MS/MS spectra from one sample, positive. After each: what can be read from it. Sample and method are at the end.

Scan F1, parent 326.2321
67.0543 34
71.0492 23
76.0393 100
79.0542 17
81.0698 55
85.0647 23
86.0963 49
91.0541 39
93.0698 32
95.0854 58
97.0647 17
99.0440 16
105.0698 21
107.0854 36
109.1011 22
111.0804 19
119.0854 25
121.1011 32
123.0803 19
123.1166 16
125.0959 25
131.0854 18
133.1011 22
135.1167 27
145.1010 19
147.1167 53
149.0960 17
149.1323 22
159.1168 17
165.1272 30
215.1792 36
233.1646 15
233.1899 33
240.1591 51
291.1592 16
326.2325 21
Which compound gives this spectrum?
Tentatively the lipid FA 16:2;O amide of glycine (C18H31NO4, [M+H]+). Observed at 251 s.
Peaks:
67.0543 = C5H7+
71.0492 = C4H7O+
76.0393 = C2H6NO2+
79.0542 = C6H7+
81.0698 = C6H9+
85.0647 = C5H9O+
86.0963 = C5H12N+
91.0541 = C7H7+
93.0698 = C7H9+
95.0854 = C7H11+
97.0647 = C6H9O+
99.0440 = C5H7O2+
105.0698 = C8H9+
107.0854 = C8H11+
109.1011 = C8H13+
111.0804 = C7H11O+
119.0854 = C9H11+
121.1011 = C9H13+
123.0803 = C8H11O+
123.1166 = C9H15+
125.0959 = C8H13O+
131.0854 = C10H11+
133.1011 = C10H13+
135.1167 = C10H15+
145.1010 = C11H13+
147.1167 = C11H15+
149.0960 = C10H13O+
149.1323 = C11H17+
159.1168 = C12H15+
165.1272 = C11H17O+
215.1792 = C16H23+
233.1899 = C16H25O+
240.1591 = C13H22NO3+
326.2325 = C18H32NO4+ precursor

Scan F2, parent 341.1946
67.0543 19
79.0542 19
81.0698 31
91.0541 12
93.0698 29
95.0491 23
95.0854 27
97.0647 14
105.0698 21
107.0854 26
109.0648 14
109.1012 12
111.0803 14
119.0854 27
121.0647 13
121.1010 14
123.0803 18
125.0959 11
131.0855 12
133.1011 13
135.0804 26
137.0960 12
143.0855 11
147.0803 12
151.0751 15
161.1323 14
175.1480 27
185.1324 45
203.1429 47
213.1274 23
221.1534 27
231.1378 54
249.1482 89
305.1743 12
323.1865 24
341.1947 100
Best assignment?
Ion formula probably C18H29O6+. This scan alone may not settle the call. Observed at 251 s.
Peaks:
67.0543 = C5H7+
79.0542 = C6H7+
81.0698 = C6H9+
91.0541 = C7H7+
93.0698 = C7H9+
95.0491 = C6H7O+
95.0854 = C7H11+
97.0647 = C6H9O+
105.0698 = C8H9+
107.0854 = C8H11+
109.0648 = C7H9O+
109.1012 = C8H13+
111.0803 = C7H11O+
119.0854 = C9H11+
121.0647 = C8H9O+
121.1010 = C9H13+
123.0803 = C8H11O+
125.0959 = C8H13O+
131.0855 = C10H11+
133.1011 = C10H13+
135.0804 = C9H11O+
137.0960 = C9H13O+
143.0855 = C11H11+
147.0803 = C10H11O+
151.0751 = C9H11O2+
161.1323 = C12H17+
175.1480 = C13H19+
185.1324 = C14H17+
203.1429 = C14H19O+
213.1274 = C15H17O+
221.1534 = C14H21O2+
231.1378 = C15H19O2+
249.1482 = C15H21O3+
305.1743 = C18H25O4+
341.1947 = C18H29O6+ precursor

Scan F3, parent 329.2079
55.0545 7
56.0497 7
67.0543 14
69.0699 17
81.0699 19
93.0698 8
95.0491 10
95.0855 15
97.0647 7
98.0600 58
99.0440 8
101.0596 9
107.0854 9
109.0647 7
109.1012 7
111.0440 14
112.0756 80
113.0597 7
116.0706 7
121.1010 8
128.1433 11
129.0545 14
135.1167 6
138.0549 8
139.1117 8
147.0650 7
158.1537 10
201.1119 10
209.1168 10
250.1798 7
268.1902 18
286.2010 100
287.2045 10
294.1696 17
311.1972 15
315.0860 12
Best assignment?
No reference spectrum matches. Candidate ion formulas, none certain: C16H29N2O5+, score 0.59. Top candidate: [M+H]+ of C16H28N2O5. Assuming C16H29N2O5+: assigned ions: 311.1972 C16H27N2O4+, 294.1696 C16H24NO4+, 286.2010 C15H28NO4+, 268.1902 C15H26NO3+, 250.1798 C15H24NO2+, 209.1168 C12H17O3+, 201.1119 C10H17O4+, 158.1537 C9H20NO+, 147.0650 C6H11O4+, 139.1117 C9H15O+, 138.0549 C7H8NO2+, 135.1167 C10H15+, 129.0545 C6H9O3+, 128.1433 C8H18N+, 121.1010 C9H13+, 116.0706 C5H10NO2+, 113.0597 C6H9O2+, 112.0756 C6H10NO+, 111.0440 C6H7O2+, 109.1012 C8H13+, 109.0647 C7H9O+, 107.0854 C8H11+, 101.0596 C5H9O2+, 99.0440 C5H7O2+, 98.0600 C5H8NO+, 97.0647 C6H9O+, 95.0855 C7H11+, 95.0491 C6H7O+, 93.0698 C7H9+, 81.0699 C6H9+, 69.0699 C5H9+, 67.0543 C5H7+, 56.0497 C3H6N+, 55.0545 C4H7+. Losses from the precursor: H2O to 311.1972. Observed at 252 s.

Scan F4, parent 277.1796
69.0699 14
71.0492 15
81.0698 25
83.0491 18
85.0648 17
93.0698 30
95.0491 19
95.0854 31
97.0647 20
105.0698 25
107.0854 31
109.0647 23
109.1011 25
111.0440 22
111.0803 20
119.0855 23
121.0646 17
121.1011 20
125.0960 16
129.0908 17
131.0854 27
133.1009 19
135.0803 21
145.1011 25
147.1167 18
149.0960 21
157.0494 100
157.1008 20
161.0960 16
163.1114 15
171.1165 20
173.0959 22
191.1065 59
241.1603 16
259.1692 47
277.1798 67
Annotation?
The ion is C17H25O3+. Observed at 253 s.
Peaks:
69.0699 = C5H9+
71.0492 = C4H7O+
81.0698 = C6H9+
83.0491 = C5H7O+
85.0648 = C5H9O+
93.0698 = C7H9+
95.0491 = C6H7O+
95.0854 = C7H11+
97.0647 = C6H9O+
105.0698 = C8H9+
107.0854 = C8H11+
109.0647 = C7H9O+
109.1011 = C8H13+
111.0440 = C6H7O2+
111.0803 = C7H11O+
119.0855 = C9H11+
121.0646 = C8H9O+
121.1011 = C9H13+
125.0960 = C8H13O+
129.0908 = C7H13O2+
131.0854 = C10H11+
133.1009 = C10H13+
135.0803 = C9H11O+
145.1011 = C11H13+
147.1167 = C11H15+
149.0960 = C10H13O+
157.1008 = C12H13+
161.0960 = C11H13O+
163.1114 = C11H15O+
171.1165 = C13H15+
173.0959 = C12H13O+
191.1065 = C12H15O2+
259.1692 = C17H23O2+
277.1798 = C17H25O3+ precursor

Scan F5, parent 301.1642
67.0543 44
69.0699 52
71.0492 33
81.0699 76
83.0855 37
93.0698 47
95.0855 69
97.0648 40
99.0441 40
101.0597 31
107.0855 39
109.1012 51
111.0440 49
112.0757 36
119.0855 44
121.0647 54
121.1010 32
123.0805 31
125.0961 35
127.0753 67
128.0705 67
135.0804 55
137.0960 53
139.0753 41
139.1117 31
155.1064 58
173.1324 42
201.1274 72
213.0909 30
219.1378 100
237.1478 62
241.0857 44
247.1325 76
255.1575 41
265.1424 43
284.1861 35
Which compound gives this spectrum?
Likely formula C15H24O6 ([M+H]+, ion C15H25O6+). Observed at 256 s.
Peaks:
67.0543 = C5H7+
69.0699 = C5H9+
71.0492 = C4H7O+
81.0699 = C6H9+
83.0855 = C6H11+
93.0698 = C7H9+
95.0855 = C7H11+
97.0648 = C6H9O+
99.0441 = C5H7O2+
101.0597 = C5H9O2+
107.0855 = C8H11+
109.1012 = C8H13+
111.0440 = C6H7O2+
119.0855 = C9H11+
121.0647 = C8H9O+
121.1010 = C9H13+
123.0805 = C8H11O+
125.0961 = C8H13O+
127.0753 = C7H11O2+
135.0804 = C9H11O+
137.0960 = C9H13O+
139.0753 = C8H11O2+
139.1117 = C9H15O+
155.1064 = C9H15O2+
173.1324 = C13H17+
201.1274 = C14H17O+
213.0909 = C14H13O2+
219.1378 = C14H19O2+
237.1478 = C14H21O3+
247.1325 = C15H19O3+
265.1424 = C15H21O4+

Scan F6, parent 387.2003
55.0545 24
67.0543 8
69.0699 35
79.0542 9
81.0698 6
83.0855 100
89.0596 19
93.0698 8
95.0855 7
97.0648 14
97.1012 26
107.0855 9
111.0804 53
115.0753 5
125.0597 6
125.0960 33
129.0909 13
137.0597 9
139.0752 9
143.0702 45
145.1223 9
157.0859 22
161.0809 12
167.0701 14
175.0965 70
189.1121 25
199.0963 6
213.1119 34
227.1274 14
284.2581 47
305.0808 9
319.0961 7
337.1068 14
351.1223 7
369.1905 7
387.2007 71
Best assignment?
Ion formula probably C19H31O8+. Observed at 257 s.
Peaks:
55.0545 = C4H7+
67.0543 = C5H7+
69.0699 = C5H9+
79.0542 = C6H7+
81.0698 = C6H9+
83.0855 = C6H11+
89.0596 = C4H9O2+
93.0698 = C7H9+
95.0855 = C7H11+
97.0648 = C6H9O+
97.1012 = C7H13+
107.0855 = C8H11+
111.0804 = C7H11O+
115.0753 = C6H11O2+
125.0597 = C7H9O2+
125.0960 = C8H13O+
129.0909 = C7H13O2+
137.0597 = C8H9O2+
139.0752 = C8H11O2+
143.0702 = C7H11O3+
145.1223 = C8H17O2+
157.0859 = C8H13O3+
161.0809 = C7H13O4+
167.0701 = C9H11O3+
175.0965 = C8H15O4+
189.1121 = C9H17O4+
199.0963 = C10H15O4+
213.1119 = C11H17O4+
227.1274 = C12H19O4+
369.1905 = C19H29O7+
387.2007 = C19H31O8+ precursor

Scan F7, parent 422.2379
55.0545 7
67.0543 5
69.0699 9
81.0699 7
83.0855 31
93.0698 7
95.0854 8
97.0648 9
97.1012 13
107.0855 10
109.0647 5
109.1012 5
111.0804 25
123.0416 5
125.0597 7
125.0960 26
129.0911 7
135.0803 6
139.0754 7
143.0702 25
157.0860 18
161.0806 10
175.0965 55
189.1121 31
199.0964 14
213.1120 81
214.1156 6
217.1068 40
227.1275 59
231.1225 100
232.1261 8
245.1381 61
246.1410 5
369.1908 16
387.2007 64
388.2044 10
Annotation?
Ion formula probably C19H36NO9+. Observed at 257 s.
Peaks:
55.0545 = C4H7+
67.0543 = C5H7+
69.0699 = C5H9+
81.0699 = C6H9+
83.0855 = C6H11+
93.0698 = C7H9+
95.0854 = C7H11+
97.0648 = C6H9O+
97.1012 = C7H13+
107.0855 = C8H11+
109.0647 = C7H9O+
109.1012 = C8H13+
111.0804 = C7H11O+
125.0597 = C7H9O2+
125.0960 = C8H13O+
129.0911 = C7H13O2+
135.0803 = C9H11O+
139.0754 = C8H11O2+
143.0702 = C7H11O3+
157.0860 = C8H13O3+
161.0806 = C7H13O4+
175.0965 = C8H15O4+
189.1121 = C9H17O4+
199.0964 = C10H15O4+
213.1120 = C11H17O4+
217.1068 = C10H17O5+
227.1275 = C12H19O4+
231.1225 = C11H19O5+
245.1381 = C12H21O5+
369.1908 = C19H29O7+
387.2007 = C19H31O8+

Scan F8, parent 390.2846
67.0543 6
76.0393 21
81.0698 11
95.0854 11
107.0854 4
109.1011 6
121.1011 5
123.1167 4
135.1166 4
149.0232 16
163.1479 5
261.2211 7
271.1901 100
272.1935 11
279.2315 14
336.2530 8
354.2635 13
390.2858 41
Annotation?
Ion formula probably C20H40NO6+. This scan alone may not settle the call. Observed at 258 s.
Peaks:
67.0543 = C5H7+
76.0393 = C2H6NO2+
81.0698 = C6H9+
95.0854 = C7H11+
107.0854 = C8H11+
109.1011 = C8H13+
121.1011 = C9H13+
123.1167 = C9H15+
135.1166 = C10H15+
149.0232 = C8H5O3+
163.1479 = C12H19+
261.2211 = C18H29O+
271.1901 = C15H27O4+
279.2315 = C18H31O2+
336.2530 = C20H34NO3+
354.2635 = C20H36NO4+
390.2858 = C20H40NO6+ precursor

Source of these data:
Source given for the study: built environment
Acquired on: Q Exactive
Setting: office building
Extract: 50% ethanol
Material: metal surface swab
Method: C18 positive ESI Q Exactive Plus
Surface location: stair_handrail
Study: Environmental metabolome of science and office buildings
Keywords: built environment
